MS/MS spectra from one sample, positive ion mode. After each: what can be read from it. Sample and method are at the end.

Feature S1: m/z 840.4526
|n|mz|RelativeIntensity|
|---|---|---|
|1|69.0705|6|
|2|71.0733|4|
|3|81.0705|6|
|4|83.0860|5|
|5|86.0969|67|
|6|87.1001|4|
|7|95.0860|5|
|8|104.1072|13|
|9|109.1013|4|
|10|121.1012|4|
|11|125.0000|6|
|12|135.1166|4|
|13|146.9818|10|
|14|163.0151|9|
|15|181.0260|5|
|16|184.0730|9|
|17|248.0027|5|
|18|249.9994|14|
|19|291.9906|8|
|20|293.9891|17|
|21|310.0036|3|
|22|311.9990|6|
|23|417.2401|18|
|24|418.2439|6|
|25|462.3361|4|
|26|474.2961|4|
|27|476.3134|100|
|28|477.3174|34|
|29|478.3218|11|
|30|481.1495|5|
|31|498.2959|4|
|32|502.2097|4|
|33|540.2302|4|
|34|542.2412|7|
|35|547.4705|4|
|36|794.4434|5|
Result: Low-mass fragments fit 104.1072 C5H14NO+, 86.0969 C5H12N+, 83.0860 C6H11+, 81.0705 C6H9+, 69.0705 C5H9+. No confident formula. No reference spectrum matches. Eluted at 3411 s.

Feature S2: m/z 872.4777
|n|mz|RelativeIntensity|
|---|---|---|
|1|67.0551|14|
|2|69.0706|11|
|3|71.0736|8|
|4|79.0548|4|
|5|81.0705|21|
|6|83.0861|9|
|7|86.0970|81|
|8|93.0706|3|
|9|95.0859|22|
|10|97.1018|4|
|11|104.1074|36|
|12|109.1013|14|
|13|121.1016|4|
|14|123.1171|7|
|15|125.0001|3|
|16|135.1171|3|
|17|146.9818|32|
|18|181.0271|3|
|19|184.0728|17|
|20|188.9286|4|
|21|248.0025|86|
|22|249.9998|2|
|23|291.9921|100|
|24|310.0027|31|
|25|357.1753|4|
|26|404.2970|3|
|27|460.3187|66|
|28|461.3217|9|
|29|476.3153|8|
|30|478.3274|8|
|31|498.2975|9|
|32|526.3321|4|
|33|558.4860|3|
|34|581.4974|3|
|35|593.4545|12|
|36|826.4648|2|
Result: Low-mass fragments fit 123.1171 C9H15+, 109.1013 C8H13+, 104.1074 C5H14NO+, 95.0859 C7H11+, 86.0970 C5H12N+, 83.0861 C6H11+, 81.0705 C6H9+, 69.0706 C5H9+. Commonly read as 104.1074 (choline), though other structures fit. No confident formula. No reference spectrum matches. Eluted at 3419 s.

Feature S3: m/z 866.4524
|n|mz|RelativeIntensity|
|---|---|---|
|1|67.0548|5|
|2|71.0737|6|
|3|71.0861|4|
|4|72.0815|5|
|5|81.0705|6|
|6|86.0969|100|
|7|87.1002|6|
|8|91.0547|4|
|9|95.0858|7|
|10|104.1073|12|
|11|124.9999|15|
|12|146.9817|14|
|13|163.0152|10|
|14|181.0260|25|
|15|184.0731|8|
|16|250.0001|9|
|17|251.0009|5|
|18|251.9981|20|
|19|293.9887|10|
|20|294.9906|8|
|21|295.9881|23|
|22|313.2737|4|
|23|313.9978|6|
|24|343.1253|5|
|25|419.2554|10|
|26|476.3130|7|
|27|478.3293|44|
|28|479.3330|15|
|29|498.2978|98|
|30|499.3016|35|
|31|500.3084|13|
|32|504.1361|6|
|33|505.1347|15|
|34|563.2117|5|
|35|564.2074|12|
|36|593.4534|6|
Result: Low-mass fragments fit 104.1073 C5H14NO+, 95.0858 C7H11+, 86.0969 C5H12N+, 81.0705 C6H9+, 67.0548 C5H7+. No confident formula. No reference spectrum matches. Eluted at 3422 s.

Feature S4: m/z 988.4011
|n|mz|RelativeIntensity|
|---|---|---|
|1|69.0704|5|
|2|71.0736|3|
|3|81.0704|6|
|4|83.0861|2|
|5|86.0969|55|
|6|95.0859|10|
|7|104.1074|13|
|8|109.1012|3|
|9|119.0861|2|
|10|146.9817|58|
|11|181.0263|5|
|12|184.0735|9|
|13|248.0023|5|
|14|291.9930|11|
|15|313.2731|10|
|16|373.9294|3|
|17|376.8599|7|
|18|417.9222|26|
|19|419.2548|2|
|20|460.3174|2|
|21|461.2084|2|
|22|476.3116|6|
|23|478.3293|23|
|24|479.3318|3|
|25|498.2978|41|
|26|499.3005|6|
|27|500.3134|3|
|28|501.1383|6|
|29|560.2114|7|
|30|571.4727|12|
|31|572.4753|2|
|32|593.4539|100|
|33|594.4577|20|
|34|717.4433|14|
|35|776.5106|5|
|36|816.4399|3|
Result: Low-mass fragments fit 104.1074 C5H14NO+, 95.0859 C7H11+, 86.0969 C5H12N+, 81.0704 C6H9+. No confident formula. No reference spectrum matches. Eluted at 3425 s.

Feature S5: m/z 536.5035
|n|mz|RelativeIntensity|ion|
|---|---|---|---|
|1|86.0967|3||
|2|95.0859|3||
|3|104.1073|3||
|4|167.0549|2||
|5|184.0734|2||
|6|250.2530|10|C17H32N+|
|7|262.2528|100|C18H32N+|
|8|263.2562|8||
|9|280.2633|15||
|10|299.0611|5||
Result: Tentatively the lipid Cer 34:2;O2 (C34H65NO3, [M+H]+). Eluted at 3428 s.

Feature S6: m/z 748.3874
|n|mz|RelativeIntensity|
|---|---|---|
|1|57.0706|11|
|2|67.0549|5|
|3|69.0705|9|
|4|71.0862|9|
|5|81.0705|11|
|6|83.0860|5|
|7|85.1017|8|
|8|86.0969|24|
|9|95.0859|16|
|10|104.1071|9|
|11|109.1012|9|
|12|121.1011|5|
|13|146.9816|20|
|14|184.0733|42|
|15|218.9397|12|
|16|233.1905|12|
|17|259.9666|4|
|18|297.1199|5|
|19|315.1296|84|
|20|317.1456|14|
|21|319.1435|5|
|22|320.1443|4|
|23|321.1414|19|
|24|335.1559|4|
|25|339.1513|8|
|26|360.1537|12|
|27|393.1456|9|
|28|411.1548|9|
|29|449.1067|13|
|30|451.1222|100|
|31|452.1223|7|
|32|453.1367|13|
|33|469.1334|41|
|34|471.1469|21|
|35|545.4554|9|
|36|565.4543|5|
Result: Low-mass fragments fit 109.1012 C8H13+, 104.1071 C5H14NO+, 95.0859 C7H11+, 86.0969 C5H12N+, 85.1017 C6H13+, 81.0705 C6H9+, 71.0862 C5H11+, 69.0705 C5H9+, 57.0706 C4H9+. No confident formula. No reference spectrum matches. Eluted at 3432 s.

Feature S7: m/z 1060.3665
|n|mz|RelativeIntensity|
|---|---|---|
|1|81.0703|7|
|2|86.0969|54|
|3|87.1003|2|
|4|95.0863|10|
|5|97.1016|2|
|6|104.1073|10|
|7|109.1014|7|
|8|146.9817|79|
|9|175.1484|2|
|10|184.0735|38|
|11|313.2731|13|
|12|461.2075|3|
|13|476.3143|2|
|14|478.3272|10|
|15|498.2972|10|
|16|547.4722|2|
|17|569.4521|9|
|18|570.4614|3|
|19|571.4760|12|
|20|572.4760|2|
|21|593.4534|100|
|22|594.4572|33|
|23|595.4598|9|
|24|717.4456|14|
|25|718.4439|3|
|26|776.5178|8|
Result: Low-mass fragments fit 109.1014 C8H13+, 104.1073 C5H14NO+, 95.0863 C7H11+, 86.0969 C5H12N+, 81.0703 C6H9+. No confident formula. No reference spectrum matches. Eluted at 3434 s.

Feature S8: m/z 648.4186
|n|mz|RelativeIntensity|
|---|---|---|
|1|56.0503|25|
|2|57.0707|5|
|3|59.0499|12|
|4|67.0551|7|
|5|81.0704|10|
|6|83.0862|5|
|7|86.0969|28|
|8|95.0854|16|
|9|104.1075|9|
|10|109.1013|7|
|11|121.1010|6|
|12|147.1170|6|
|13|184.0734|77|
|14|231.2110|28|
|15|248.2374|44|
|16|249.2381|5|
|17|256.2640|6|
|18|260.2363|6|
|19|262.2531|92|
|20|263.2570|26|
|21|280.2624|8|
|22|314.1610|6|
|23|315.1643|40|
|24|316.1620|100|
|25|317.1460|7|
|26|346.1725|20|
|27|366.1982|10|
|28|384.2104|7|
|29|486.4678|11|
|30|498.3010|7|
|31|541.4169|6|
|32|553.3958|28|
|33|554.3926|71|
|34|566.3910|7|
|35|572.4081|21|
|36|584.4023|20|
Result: Low-mass fragments fit 147.1170 C11H15+, 109.1013 C8H13+, 104.1075 C5H14NO+, 95.0854 C7H11+, 86.0969 C5H12N+, 83.0862 C6H11+, 81.0704 C6H9+. No confident formula. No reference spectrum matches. Eluted at 3438 s.

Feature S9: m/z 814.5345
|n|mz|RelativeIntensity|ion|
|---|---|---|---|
|1|57.0706|4||
|2|67.0549|11|C5H7+|
|3|69.0706|7|C5H9+|
|4|71.0736|4||
|5|79.0549|3||
|6|81.0703|13|C6H9+|
|7|83.0862|8|C6H11+|
|8|86.0969|95|C5H12N+|
|9|87.1002|4||
|10|90.9773|3||
|11|91.0548|3||
|12|93.0703|6|C7H9+|
|13|95.0859|15|C7H11+|
|14|104.1072|13|C5H14NO+|
|15|109.1016|7|C8H13+|
|16|123.1171|3||
|17|124.9998|4||
|18|133.1013|3||
|19|135.1168|3||
|20|146.9816|100|C2H5NaO4P+|
|21|163.0157|9||
|22|181.0260|4||
|23|184.0734|25||
|24|311.2571|9|C17H36NaO3+|
|25|417.2413|3||
|26|474.2941|13||
|27|476.3103|13||
|28|478.3280|10|C22H50NNaO6P+|
|29|498.2991|11|C26H45NO6P+|
|30|499.3038|3||
|31|501.2373|3||
|32|526.3287|16|C26H50NNaO6P+|
|33|547.4724|7||
|34|609.4859|4||
|35|631.4688|85|C33H69NaO7P+|
|36|632.4739|18||
Result: Best ion formula, uncertain: C45H78NNaO8P+. Eluted at 3441 s.

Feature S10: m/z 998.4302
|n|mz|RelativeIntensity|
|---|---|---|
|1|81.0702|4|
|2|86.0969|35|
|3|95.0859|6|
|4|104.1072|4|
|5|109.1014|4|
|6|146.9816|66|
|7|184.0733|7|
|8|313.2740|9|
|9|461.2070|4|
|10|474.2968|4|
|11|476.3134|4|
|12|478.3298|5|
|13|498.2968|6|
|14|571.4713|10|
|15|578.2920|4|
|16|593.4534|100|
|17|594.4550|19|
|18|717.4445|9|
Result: Low-mass fragments fit 95.0859 C7H11+, 86.0969 C5H12N+. No confident formula. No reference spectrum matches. Eluted at 3443 s.

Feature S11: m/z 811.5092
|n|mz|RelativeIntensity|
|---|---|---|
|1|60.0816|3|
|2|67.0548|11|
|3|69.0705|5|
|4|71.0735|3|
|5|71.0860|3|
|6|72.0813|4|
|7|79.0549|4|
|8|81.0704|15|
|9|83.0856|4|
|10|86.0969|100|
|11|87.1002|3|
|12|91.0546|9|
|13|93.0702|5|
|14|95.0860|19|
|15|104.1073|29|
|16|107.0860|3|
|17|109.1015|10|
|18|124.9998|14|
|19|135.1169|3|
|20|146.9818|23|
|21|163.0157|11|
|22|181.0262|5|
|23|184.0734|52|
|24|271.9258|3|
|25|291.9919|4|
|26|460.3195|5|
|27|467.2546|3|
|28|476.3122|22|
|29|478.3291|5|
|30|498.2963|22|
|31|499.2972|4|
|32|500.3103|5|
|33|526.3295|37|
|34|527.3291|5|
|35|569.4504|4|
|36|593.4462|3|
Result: Low-mass fragments fit 109.1015 C8H13+, 104.1073 C5H14NO+, 95.0860 C7H11+, 91.0546 C7H7+, 86.0969 C5H12N+, 81.0704 C6H9+, 67.0548 C5H7+. Commonly read as 104.1073 (choline), though other structures fit. No confident formula. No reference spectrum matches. Eluted at 3444 s.

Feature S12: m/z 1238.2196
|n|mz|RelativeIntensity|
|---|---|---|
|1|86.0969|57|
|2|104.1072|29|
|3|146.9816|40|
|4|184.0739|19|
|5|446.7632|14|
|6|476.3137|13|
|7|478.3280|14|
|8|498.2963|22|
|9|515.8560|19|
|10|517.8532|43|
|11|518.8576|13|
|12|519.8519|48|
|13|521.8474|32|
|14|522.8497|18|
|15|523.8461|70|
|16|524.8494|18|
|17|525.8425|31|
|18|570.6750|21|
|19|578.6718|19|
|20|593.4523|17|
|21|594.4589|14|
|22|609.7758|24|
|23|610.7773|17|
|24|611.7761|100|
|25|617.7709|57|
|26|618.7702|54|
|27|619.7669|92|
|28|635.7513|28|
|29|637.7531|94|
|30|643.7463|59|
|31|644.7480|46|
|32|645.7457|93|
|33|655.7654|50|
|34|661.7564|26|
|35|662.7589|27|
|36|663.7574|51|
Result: Low-mass fragments fit 104.1072 C5H14NO+, 86.0969 C5H12N+. Commonly read as 104.1072 (choline), though other structures fit. No confident formula. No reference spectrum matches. Eluted at 3445 s.

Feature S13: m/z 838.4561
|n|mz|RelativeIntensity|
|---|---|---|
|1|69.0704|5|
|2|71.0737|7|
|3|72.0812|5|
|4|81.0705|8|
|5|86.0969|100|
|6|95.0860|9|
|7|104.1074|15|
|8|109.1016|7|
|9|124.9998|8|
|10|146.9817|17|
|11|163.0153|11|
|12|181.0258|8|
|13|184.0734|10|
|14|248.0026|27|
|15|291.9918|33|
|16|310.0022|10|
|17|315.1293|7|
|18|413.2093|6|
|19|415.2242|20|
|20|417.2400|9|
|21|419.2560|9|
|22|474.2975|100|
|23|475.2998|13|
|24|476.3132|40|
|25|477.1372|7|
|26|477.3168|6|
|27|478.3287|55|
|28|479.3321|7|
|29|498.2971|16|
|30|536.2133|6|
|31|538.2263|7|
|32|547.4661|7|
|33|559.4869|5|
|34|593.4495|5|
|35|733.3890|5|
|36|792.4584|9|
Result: Low-mass fragments fit 109.1016 C8H13+, 104.1074 C5H14NO+, 95.0860 C7H11+, 86.0969 C5H12N+, 81.0705 C6H9+, 72.0812 C4H10N+. No confident formula. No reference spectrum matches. Eluted at 3448 s.

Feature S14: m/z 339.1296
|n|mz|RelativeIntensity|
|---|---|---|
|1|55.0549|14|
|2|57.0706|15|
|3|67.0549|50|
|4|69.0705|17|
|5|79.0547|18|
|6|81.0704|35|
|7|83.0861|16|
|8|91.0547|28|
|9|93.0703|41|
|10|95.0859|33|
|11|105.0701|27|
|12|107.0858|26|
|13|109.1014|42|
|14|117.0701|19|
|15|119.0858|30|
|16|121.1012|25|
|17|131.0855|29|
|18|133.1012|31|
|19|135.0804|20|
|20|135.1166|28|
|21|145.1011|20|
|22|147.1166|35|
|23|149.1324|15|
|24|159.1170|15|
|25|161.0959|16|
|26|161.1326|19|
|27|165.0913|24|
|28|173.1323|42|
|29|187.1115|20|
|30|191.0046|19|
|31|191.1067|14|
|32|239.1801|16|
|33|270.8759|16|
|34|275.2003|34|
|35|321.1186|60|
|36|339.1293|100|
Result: Low-mass fragments fit 149.1324 C11H17+, 145.1011 C11H13+, 135.0804 C9H11O+, 133.1012 C10H13+, 131.0855 C10H11+, 121.1012 C9H13+, 119.0858 C9H11+, 117.0701 C9H9+, 109.1014 C8H13+, 107.0858 C8H11+, 105.0701 C8H9+, 95.0859 C7H11+, 93.0703 C7H9+, 91.0547 C7H7+, 83.0861 C6H11+, 81.0704 C6H9+, 79.0547 C6H7+, 69.0705 C5H9+, 67.0549 C5H7+. Commonly read as 91.0547 (benzyl or tropylium), though other structures fit. No confident formula. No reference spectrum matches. Eluted at 3454 s.

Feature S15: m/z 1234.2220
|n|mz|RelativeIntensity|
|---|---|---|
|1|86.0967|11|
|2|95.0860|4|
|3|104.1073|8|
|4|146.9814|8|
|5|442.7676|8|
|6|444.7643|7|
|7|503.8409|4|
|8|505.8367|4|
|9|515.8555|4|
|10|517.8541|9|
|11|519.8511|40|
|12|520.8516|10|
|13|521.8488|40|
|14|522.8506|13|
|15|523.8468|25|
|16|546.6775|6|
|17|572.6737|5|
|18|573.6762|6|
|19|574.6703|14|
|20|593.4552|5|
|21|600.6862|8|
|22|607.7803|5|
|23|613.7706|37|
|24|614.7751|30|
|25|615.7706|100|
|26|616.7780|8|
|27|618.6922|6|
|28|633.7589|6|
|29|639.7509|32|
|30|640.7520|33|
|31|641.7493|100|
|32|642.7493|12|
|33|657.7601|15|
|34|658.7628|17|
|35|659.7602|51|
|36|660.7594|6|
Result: Low-mass fragments fit 104.1073 C5H14NO+, 86.0967 C5H12N+. No confident formula. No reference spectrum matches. Eluted at 3457 s.

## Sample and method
Organism: Bathymodiolus childressi
Mass spectrometer: Q Exactive
Preparation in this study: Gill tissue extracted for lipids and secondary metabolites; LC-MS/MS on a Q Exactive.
Material: gill tissue
Project: Bathymodiolus comp
Keywords: metabolomics
